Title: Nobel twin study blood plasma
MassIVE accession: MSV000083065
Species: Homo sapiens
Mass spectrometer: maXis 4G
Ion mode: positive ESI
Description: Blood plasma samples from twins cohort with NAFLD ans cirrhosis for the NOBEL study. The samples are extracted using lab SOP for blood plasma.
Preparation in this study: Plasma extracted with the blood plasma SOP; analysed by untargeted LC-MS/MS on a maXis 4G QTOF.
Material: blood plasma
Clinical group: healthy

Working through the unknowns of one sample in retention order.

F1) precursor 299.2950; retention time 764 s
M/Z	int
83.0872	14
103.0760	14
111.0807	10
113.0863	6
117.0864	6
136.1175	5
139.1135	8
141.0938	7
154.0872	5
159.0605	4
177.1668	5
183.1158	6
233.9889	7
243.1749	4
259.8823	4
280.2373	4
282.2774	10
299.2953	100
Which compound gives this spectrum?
Best ion formula, uncertain: C19H39O2+.

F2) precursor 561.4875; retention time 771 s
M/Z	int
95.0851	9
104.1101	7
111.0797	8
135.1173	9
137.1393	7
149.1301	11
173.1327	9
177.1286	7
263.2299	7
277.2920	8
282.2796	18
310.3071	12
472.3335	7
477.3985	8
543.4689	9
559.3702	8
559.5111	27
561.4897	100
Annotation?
Best ion formula, uncertain: C36H65O4+. A better scan would help confirm this.

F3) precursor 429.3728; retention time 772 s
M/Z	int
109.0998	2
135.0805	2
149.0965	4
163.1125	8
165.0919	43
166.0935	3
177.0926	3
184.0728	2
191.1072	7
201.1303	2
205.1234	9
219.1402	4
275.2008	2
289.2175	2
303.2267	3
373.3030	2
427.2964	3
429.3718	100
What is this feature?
Composition C29H49O2+; not identified further. A better scan would help confirm this. Confidence 0.97.
Fragment ions: 135.0805 C9H11O+; 149.0965 C10H13O+; 163.1125 C11H15O+; 165.0919 C10H13O2+; 191.1072 C12H15O2+; 275.2008 C18H27O2+ (loss of C11H22); 289.2175 C19H29O2+ (loss of C10H20); 429.3718 C29H49O2+ (precursor)
Candidates for C29H48O2 [M+H]+, with the chance of each: Cc1c(C)c2c(c(C)c1O)C=CC(C)(CCCC(C)CCCC(C)CCCC(C)C)O2 (0.24); C=C(C)C(CCC(C)CCCC(C)C)CCC1(C)CCc2c(C)c(O)c(C)c(C)c2O1 (0.04); something else (0.72)

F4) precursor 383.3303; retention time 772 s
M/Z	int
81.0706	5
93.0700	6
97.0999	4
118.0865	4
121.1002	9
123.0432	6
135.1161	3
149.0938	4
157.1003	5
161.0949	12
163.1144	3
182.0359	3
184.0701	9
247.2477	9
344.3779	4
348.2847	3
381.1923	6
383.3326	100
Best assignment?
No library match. Formula: undetermined. Fragments with one fitting formula: 135.1161 C10H15+, 118.0865 C5H12NO2+, 93.0700 C7H9+, 81.0706 C6H9+.

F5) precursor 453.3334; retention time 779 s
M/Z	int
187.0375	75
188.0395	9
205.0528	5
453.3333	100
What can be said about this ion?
Best ion formula, uncertain: C28H46NaO3+. This ion alone may not settle the call. Confidence 0.84.
Fragment ions: 187.0375 C9H8NaO3+; 453.3333 C28H46NaO3+ (precursor)

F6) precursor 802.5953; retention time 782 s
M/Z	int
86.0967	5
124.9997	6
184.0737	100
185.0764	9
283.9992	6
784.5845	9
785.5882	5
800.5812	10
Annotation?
Ion C44H85NO9P+, likely [M+H]+ of C44H84NO9P; structure open. Confidence 0.87.
Fragment ions: 86.0967 C5H12N+; 124.9997 C2H6O4P+; 784.5845 C44H83NO8P+ (loss of H2O)

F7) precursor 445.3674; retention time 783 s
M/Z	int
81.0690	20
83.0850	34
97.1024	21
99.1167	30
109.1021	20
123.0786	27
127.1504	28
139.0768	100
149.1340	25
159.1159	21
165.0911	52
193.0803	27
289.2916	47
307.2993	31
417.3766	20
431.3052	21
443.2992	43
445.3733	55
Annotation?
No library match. Formula: undetermined. Fragments with one fitting formula: 99.1167 C7H15+, 83.0850 C6H11+.

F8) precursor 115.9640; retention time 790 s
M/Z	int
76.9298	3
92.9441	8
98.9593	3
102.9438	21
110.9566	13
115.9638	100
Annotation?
Reads as inorganic or metal-containing ion. Confidence 0.65.

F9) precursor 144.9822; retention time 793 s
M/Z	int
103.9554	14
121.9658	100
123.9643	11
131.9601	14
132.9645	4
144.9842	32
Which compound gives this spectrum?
Reads as inorganic or metal-containing ion. Confidence 0.80.

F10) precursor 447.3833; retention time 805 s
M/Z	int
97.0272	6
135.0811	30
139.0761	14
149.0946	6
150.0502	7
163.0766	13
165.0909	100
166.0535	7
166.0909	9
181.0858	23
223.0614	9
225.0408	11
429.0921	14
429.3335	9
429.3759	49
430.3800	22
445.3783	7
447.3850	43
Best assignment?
Ion C29H51O3+, likely [M+H]+ of C29H50O3; structure open. Likely class: Prenol lipids. Confidence 0.90.
Fragment ions: 135.0811 C9H11O+; 139.0761 C8H11O2+; 165.0909 C10H13O2+; 181.0858 C10H13O3+
Candidates for C29H50O3 [M+H]+, with the chance of each: Tocopherylquinone, CC1=C(C)C(=O)C(CCC(C)(O)CCCC(C)CCCC(C)CCCC(C)C)=C(C)C1=O (0.34); Cc1c(O)c(C)c2c(c1CO)OC(C)(CCCC(C)CCCC(C)CCCC(C)C)CC2 (0.09); Cc1c(C)c2c(c(C)c1O)CCC(C)(CCCC(C)CC(O)CC(C)CCCC(C)C)O2 (0.05); 13-hydroxy-alpha-tocopherol, Cc1c(C)c2c(c(C)c1O)CCC(C)(CCCC(C)CCCC(C)CCCC(C)CO)O2 (0.04); Cc1c(C)c2c(c(C)c1O)CCC(C)(CCCCCCCCCCCCCCCCO)O2 (0.04); something else (0.44)

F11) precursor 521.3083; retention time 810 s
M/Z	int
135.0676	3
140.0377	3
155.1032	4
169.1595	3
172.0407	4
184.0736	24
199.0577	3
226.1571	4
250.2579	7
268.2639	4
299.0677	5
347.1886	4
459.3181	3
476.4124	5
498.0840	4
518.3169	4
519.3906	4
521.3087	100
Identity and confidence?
Reads as siloxane background ion. A better scan would help confirm this. Confidence 0.93.

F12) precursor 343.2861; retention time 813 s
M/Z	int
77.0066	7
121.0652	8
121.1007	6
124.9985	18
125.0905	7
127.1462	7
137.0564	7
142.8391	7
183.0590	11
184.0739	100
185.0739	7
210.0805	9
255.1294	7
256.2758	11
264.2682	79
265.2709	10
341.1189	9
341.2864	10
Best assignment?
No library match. Tentative formulas, best first: C21H35N4+, score 0.08. Fragments with one fitting formula: 121.1007 C9H13+, 121.0652 C8H9O+.

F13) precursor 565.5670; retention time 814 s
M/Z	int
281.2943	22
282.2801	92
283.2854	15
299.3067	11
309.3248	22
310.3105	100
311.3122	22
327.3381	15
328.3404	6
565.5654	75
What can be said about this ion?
Likely N-[2-(hexadecanoylamino)ethyl]octadecanamide, CCCCCCCCCCCCCCCCCC(=O)NCCNC(=O)CCCCCCCCCCCCCCC or a close isomer (C36H72N2O2, [M+H]+). Likely class: Fatty Acyls. Confidence 0.73.
Fragment ions: 281.2943 C18H37N2+; 282.2801 C18H36NO+; 299.3067 C18H39N2O+; 310.3105 C20H40NO+; 327.3381 C20H43N2O+; 565.5654 C36H73N2O2+ (precursor)
Candidates for C36H72N2O2 [M+H]+, with the chance of each: N-[2-(hexadecanoylamino)ethyl]octadecanamide, CCCCCCCCCCCCCCCCCC(=O)NCCNC(=O)CCCCCCCCCCCCCCC (0.73); something else (0.27)

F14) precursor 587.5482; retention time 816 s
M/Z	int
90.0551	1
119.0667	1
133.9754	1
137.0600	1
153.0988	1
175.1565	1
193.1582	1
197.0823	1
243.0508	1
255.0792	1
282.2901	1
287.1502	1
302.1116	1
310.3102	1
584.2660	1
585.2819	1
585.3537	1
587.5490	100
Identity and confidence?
Composition C36H72N2NaO2+; not identified further. This ion alone may not settle the call.

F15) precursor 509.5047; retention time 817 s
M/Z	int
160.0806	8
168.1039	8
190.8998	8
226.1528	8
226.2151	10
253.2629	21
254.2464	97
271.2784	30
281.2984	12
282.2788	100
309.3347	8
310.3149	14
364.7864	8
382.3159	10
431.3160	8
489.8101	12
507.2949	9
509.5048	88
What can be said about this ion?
Best ion formula, uncertain: C32H65N2O2+.

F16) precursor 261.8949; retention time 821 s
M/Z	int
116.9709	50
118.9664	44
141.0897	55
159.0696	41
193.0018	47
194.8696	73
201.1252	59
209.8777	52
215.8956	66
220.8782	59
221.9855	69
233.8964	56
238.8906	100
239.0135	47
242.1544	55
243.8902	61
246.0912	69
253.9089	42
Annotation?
Reads as inorganic or metal-containing ion. Confidence 0.65.

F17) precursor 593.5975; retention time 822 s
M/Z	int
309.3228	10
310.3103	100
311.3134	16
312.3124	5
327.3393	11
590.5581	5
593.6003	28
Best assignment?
[M+H]+ of C38H76N2O2; a weak lead is CCCCCCCCCCCCCCCCCC(=O)NCCNC(=O)CCCCCCCCCCCCCCCCC or something close to it. A better scan would help confirm this. Confidence 0.62.
Fragment ions: 310.3103 C20H40NO+; 593.6003 C38H77N2O2+ (precursor)
Candidates for C38H76N2O2 [M+H]+, with the chance of each: CCCCCCCCCCCCCCCCCC(=O)NCCNC(=O)CCCCCCCCCCCCCCCCC (0.62); CC(C)CCCCCCCCCCCCCCC(=O)NCCNC(=O)CCCCCCCCCCCCCCC(C)C (0.06); something else (0.32)

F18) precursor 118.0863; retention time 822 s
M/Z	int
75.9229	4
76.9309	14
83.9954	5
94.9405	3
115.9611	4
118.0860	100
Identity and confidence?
Best ion formula, uncertain: C5H12NO2+. A better scan would help confirm this.

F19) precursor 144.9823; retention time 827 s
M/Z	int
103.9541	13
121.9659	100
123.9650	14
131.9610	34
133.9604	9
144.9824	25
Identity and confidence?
Reads as inorganic or metal-containing ion. Confidence 0.80.

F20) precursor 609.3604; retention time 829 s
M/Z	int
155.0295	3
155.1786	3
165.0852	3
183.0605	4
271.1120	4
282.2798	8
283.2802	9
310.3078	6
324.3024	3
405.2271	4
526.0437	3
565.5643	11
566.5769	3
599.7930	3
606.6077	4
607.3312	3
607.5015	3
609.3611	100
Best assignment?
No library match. Formula: undetermined.

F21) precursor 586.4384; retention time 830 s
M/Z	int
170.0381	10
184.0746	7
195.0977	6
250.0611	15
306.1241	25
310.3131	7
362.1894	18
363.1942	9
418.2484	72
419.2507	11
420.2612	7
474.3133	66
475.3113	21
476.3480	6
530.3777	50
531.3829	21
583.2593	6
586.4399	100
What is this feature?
Ion C36H61NO3P+, likely [M+H]+ of C36H60NO3P; structure open. Likely class: Benzene and substituted derivatives. A better scan would help confirm this. Confidence 0.73.
Fragment ions: 306.1241 C16H21NO3P+; 362.1894 C20H29NO3P+; 474.3133 C28H45NO3P+ (loss of C8H16); 530.3777 C32H53NO3P+ (loss of C4H8); 586.4399 C36H61NO3P+ (precursor)

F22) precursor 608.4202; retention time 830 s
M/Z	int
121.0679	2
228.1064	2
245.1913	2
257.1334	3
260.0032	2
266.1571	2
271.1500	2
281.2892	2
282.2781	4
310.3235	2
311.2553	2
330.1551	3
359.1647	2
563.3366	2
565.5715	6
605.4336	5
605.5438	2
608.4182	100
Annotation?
Best ion formula, uncertain: C36H60NNaO3P+. This ion alone may not settle the call.

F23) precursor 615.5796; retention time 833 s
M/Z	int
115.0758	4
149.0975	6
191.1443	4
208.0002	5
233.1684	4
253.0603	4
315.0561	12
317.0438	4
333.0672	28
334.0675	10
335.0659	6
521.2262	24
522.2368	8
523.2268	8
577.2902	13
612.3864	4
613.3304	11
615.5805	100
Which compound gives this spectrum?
Composition C38H76N2NaO2+; not identified further. This ion alone may not settle the call.

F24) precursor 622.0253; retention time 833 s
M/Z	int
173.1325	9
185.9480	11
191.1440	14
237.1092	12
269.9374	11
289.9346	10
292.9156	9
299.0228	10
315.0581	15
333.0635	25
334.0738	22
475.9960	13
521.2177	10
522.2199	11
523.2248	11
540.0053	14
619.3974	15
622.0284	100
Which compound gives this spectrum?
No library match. Formula: undetermined. Fragments with one fitting formula: 173.1325 C13H17+.

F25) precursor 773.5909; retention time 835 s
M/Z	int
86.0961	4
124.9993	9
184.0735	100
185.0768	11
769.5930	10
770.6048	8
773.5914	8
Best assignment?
Best ion formula, uncertain: C43H83NO8P+.
